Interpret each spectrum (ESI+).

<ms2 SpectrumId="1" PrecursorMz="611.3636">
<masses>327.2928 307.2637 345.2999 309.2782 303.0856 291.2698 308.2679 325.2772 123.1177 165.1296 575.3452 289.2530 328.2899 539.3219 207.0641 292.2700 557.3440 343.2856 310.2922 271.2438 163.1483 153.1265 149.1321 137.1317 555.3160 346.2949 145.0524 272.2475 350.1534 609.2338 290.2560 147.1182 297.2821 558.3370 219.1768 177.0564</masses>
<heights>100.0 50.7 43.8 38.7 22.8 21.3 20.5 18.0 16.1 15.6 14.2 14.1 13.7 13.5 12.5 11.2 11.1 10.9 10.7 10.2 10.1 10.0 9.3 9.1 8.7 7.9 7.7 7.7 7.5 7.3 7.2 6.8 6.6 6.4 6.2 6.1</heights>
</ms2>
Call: Mass differences fit 2 H2O to 575.3452. Fragments with one fitting formula: 163.1483 C12H19+, 149.1321 C11H17+, 123.1177 C9H15+. Retention time: 207 s.

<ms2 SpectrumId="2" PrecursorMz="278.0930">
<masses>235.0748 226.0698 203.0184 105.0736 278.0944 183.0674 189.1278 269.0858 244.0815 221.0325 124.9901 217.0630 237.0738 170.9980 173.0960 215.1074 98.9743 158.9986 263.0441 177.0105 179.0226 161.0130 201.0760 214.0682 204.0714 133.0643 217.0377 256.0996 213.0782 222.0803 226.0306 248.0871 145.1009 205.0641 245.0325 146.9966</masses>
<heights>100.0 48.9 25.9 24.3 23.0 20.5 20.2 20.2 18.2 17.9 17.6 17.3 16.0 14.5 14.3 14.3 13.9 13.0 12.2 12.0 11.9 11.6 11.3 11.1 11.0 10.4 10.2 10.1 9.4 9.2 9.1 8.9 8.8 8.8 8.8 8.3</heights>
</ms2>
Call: Fragments with one fitting formula: 145.1009 C11H13+. Retention time: 209 s.

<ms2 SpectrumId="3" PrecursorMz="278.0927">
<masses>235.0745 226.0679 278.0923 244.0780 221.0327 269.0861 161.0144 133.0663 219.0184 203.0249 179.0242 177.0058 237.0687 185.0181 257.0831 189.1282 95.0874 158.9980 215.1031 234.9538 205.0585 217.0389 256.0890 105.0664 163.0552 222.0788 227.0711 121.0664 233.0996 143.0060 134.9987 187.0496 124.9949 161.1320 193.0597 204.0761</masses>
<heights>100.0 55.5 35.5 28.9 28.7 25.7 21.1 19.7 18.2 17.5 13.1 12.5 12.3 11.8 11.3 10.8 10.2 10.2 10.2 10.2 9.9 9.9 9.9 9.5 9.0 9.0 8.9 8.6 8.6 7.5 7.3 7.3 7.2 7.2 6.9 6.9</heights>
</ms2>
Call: Mass differences fit C3H9N to 219.0184. Retention time: 210 s.

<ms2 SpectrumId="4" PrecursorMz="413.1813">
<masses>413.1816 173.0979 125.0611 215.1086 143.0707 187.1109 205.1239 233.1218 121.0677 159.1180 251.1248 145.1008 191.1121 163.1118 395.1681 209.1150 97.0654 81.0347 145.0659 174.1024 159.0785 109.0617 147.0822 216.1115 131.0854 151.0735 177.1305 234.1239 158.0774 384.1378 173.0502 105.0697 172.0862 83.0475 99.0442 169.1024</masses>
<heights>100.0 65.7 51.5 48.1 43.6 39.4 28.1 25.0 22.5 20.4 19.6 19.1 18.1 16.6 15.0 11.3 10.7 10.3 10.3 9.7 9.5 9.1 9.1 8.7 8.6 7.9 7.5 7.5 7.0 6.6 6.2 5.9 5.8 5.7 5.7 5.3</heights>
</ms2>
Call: Best ion formula, uncertain: C20H29O9+. This scan alone may not settle the call. Retention time: 210 s.

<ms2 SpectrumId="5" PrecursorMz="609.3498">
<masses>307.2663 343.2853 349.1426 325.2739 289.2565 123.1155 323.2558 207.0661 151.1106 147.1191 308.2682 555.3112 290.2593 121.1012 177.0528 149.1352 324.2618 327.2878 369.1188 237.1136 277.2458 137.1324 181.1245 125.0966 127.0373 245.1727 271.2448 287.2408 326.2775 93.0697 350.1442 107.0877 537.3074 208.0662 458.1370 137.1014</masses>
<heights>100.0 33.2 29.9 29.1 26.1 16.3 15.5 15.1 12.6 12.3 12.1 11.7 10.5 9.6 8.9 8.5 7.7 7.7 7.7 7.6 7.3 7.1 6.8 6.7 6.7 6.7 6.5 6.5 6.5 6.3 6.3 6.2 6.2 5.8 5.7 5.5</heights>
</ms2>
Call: Fragments with one fitting formula: 137.1324 C10H17+, 121.1012 C9H13+, 93.0697 C7H9+. Retention time: 214 s.

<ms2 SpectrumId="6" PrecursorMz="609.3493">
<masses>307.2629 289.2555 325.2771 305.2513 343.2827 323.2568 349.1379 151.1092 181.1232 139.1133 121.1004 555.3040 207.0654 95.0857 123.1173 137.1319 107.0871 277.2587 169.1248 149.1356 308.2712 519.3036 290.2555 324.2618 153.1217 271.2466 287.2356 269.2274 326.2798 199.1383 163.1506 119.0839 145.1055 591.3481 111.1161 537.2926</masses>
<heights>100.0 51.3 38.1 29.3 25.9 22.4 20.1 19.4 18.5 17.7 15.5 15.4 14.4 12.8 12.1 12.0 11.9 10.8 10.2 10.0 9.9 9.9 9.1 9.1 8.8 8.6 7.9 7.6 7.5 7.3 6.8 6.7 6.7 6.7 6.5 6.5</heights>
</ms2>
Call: Fragments with one fitting formula: 123.1173 C9H15+, 111.1161 C8H15+, 95.0857 C7H11+. Retention time: 215 s.

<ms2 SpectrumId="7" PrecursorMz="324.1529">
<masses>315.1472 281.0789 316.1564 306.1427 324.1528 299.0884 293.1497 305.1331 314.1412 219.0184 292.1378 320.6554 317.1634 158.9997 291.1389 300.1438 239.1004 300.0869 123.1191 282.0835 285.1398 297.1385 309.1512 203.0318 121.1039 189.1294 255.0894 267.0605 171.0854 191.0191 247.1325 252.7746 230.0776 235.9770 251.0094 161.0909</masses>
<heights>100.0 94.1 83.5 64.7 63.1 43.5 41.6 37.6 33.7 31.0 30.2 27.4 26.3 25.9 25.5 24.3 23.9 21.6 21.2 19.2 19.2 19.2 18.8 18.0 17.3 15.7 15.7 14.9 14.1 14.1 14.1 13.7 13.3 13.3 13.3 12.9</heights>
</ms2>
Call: Mass differences fit H2O to 306.1427. Fragments with one fitting formula: 161.0909 C6H13N2O3+. Retention time: 216 s.

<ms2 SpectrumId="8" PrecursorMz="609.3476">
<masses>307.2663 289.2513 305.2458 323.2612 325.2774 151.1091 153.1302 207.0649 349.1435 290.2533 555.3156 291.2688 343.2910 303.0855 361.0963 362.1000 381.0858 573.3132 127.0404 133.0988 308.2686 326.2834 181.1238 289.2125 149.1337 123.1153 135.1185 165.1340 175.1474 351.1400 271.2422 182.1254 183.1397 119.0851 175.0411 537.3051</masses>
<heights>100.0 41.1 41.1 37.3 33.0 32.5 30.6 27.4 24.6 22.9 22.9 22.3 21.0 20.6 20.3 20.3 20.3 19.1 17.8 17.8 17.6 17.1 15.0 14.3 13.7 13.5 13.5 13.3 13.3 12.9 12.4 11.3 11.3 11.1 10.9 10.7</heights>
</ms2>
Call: Mass differences fit 3 H2O to 555.3156. Fragments with one fitting formula: 149.1337 C11H17+, 119.0851 C9H11+. Retention time: 216 s.

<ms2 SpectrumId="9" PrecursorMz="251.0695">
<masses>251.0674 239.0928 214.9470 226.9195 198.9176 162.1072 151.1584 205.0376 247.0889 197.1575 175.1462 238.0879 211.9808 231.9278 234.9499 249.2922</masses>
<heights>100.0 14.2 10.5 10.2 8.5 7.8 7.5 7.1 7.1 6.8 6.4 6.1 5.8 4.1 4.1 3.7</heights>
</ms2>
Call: Best ion formula, uncertain: C14H12NaO3+. Another ion of the same compound would help confirm this. Retention time: 218 s.

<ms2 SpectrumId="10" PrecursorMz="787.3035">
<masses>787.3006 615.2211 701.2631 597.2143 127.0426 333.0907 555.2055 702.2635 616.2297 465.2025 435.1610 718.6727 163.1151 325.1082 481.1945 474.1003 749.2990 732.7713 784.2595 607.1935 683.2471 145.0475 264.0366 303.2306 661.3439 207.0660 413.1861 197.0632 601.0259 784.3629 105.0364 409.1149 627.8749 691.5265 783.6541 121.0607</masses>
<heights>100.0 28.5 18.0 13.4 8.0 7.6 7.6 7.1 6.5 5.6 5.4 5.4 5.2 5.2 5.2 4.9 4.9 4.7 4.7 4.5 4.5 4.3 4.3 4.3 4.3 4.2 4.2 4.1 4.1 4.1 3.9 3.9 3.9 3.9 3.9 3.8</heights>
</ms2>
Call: Best ion formula, uncertain: C34H52NaO19+. Another ion of the same compound would help confirm this. Confidence 0.64. Retention time: 218 s.
Peak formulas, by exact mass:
- 145.0475 C4H10NaO4+
- 207.0660 C11H11O4+
- 481.1945 C20H33O13+
- 607.1935 C27H36NaO14+
- 615.2211 C26H40NaO15+
- 683.2471 C30H44NaO16+
- 787.3006 C34H52NaO19+ (precursor)

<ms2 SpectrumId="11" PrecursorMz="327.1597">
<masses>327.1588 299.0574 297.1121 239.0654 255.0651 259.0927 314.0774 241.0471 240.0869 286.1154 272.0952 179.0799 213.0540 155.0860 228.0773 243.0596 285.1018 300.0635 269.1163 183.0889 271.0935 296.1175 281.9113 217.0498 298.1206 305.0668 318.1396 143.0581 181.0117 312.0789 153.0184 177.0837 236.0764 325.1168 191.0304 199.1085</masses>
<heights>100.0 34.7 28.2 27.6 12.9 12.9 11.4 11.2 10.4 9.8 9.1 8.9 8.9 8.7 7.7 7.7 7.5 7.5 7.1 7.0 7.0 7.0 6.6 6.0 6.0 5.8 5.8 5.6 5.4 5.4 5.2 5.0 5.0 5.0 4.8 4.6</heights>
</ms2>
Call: Best ion formula, uncertain: C20H23O4+. Retention time: 225 s.

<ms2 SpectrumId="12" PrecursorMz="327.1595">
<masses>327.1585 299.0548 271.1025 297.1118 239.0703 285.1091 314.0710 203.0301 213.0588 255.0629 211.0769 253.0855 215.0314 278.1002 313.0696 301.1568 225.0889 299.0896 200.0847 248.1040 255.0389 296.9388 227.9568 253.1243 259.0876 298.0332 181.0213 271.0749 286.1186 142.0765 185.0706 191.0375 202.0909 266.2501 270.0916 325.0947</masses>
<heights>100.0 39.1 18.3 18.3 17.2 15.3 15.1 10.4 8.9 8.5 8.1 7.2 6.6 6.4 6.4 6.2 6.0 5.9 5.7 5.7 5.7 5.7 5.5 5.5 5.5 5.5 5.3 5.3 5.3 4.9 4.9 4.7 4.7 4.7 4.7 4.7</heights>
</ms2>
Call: Ion C20H23O4+, likely [M+H]+ of C20H22O4; structure open. Retention time: 226 s.

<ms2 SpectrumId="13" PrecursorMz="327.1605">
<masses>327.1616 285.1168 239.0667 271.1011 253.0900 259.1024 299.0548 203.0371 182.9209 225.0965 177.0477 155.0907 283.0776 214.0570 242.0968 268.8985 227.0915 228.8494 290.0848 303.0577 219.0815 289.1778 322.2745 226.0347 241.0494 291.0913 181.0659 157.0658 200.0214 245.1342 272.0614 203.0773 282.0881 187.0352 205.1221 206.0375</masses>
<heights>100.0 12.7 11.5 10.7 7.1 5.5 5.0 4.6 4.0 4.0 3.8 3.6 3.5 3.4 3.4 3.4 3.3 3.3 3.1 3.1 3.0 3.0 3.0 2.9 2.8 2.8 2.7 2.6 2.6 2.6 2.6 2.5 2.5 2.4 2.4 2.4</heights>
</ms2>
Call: Best ion formula, uncertain: C20H23O4+. This scan alone may not settle the call. Retention time: 227 s.

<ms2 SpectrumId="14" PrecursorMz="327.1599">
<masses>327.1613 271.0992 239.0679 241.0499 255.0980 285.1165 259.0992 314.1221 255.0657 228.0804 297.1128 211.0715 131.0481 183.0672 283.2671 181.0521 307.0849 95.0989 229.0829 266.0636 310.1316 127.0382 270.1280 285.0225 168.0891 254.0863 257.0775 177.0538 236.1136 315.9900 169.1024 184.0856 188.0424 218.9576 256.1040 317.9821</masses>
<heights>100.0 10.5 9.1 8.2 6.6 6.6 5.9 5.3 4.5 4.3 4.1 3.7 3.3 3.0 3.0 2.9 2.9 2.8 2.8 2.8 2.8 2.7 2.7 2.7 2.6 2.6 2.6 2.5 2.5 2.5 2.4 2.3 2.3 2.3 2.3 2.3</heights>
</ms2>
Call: Best ion formula, uncertain: C20H23O4+. Retention time: 228 s.

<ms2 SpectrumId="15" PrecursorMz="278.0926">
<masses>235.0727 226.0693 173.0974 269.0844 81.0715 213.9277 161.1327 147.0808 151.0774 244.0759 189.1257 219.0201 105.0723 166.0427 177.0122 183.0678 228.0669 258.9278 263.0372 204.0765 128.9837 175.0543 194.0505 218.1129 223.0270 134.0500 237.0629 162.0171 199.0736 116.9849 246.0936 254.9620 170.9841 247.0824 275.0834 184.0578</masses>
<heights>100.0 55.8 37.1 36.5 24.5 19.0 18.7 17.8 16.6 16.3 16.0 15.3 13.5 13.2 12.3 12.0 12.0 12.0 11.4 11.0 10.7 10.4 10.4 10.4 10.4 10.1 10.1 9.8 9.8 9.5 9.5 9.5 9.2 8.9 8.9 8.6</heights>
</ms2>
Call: Mass differences fit C3H9N to 219.0201. Fragments with one fitting formula: 161.1327 C12H17+. Retention time: 229 s.

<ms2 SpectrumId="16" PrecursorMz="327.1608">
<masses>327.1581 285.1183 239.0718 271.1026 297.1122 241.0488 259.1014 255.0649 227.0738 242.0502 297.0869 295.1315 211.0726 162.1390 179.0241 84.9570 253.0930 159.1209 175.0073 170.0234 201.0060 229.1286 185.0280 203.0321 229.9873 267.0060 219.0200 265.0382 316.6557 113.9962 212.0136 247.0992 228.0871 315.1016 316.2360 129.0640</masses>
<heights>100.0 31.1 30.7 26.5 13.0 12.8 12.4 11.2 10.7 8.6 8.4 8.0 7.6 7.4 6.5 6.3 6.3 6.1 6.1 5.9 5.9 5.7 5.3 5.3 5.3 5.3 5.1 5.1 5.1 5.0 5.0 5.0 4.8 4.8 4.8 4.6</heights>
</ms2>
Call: Best ion formula, uncertain: C20H23O4+. This scan alone may not settle the call. Retention time: 229 s.

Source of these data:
Species: Citrus sinensis
Instrument: maXis 4G
Preparation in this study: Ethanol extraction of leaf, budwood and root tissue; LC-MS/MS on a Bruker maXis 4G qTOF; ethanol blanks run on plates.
Strain: Hamlin scion
Disease rating: 1
Setting: orchard grove
Extract: ethanol
Genotype: rootstock Swingle
Material: Leaf
Project: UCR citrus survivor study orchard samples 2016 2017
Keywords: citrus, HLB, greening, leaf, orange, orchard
